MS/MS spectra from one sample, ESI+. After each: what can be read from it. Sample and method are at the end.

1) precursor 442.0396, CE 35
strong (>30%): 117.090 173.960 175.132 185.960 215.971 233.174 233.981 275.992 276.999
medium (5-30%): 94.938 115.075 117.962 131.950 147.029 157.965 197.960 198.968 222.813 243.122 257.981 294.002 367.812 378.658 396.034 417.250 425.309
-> Formula candidates: C12H18N3O11P2+ (75% of fragment height). The first would be C12H17N3O11P2 as [M+H]+. Under C12H18N3O11P2+: main product ions: 396.034 C11H16N3O9P2+, 294.002 C7H10N3O6P2+, 276.999 C11H6N2O5P+, 275.992 C7H8N3O5P2+, 257.981 C7H6N3O4P2+, 233.981 C5H6N3O4P2+, 215.971 C5H4N3O3P2+, 147.029 C5H7O5+, 117.090 C6H13O2+, 115.075 C6H11O2+. The spectrum may be mixed. tR 671 s.

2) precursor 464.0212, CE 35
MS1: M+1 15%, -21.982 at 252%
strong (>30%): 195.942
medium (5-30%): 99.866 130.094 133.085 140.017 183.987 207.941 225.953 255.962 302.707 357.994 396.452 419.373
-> Likely inorganic or metal-containing ion. A better scan would help confirm this. (p = 0.78). tR 672 s.

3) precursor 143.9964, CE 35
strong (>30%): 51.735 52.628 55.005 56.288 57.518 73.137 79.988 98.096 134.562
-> Likely inorganic or metal-containing ion. A better scan would help confirm this. (p = 0.78) The spectrum may be mixed. tR 673 s.

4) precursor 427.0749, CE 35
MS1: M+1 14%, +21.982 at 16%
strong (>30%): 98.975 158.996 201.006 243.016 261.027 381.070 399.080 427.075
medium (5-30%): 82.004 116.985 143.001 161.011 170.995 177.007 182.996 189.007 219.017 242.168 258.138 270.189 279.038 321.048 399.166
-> Likely metal adduct ion. (p = 0.58). tR 673 s.

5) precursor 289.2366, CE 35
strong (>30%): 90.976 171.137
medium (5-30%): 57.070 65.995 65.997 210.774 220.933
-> C16H33O4+; most likely C16H32O4 as [M+H]+. No structure assigned. Some main peaks are unassigned, so the spectrum may be mixed. The spectrum may be mixed. tR 679 s.

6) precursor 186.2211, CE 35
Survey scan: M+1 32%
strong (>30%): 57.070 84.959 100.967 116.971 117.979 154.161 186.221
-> The ion is C12H28N+. Some main peaks are unassigned, so the spectrum may be mixed. tR 680 s.

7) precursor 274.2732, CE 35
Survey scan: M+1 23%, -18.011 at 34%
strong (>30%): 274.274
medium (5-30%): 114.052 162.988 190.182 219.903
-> Tentative composition C16H36NO2+. tR 681 s.

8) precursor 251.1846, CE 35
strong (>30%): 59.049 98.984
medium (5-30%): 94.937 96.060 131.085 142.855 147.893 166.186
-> The ion is C12H27O5+. A better scan would help confirm this. Some main peaks are unassigned, so the spectrum may be mixed. The spectrum may be mixed. tR 682 s.

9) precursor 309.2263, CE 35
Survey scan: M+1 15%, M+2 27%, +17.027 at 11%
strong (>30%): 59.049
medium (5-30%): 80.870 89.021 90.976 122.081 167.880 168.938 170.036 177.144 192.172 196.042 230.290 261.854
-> Tentative composition C15H33O6+. A better scan would help confirm this. Some main peaks are unassigned, so the spectrum may be mixed. tR 682 s.

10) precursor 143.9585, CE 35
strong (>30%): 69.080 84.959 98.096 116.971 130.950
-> Likely inorganic or metal-containing ion. (p = 0.65) The spectrum may be mixed. tR 682 s.

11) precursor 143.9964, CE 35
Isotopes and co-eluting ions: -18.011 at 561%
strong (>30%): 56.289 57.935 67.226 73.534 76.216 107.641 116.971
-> Likely inorganic or metal-containing ion. A better scan would help confirm this. (p = 0.78). tR 682 s.

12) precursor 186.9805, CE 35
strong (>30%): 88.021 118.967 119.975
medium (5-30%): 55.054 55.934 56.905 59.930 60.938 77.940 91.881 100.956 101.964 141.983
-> Likely inorganic or metal-containing ion. (p = 0.80). tR 682 s.

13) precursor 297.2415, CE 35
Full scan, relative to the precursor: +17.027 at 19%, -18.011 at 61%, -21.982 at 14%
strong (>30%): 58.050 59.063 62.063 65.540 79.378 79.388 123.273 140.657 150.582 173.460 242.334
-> Tentative composition C18H33O3+. Some main peaks are unassigned, so the spectrum may be mixed. tR 684 s.

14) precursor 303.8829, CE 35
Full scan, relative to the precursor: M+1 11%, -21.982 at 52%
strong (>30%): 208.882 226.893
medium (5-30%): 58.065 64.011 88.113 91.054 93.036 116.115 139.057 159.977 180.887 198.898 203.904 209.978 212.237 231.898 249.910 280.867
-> Likely inorganic or metal-containing ion. (p = 0.80). tR 686 s.

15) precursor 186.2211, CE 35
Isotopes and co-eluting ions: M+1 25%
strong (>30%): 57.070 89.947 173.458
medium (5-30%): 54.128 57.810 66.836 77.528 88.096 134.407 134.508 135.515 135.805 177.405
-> The ion is C12H28N+. Some main peaks are unassigned, so the spectrum may be mixed. tR 686 s.

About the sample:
Source: Homo sapiens
MS platform: Obitrap ID-X Tribrid
Method: HILIC, positive ESI, metabolomics
Clinical group: deceased body donor
Material: tibial bone
Decomposition stage: Skeletonised
Time: 219 days post-mortem
Project: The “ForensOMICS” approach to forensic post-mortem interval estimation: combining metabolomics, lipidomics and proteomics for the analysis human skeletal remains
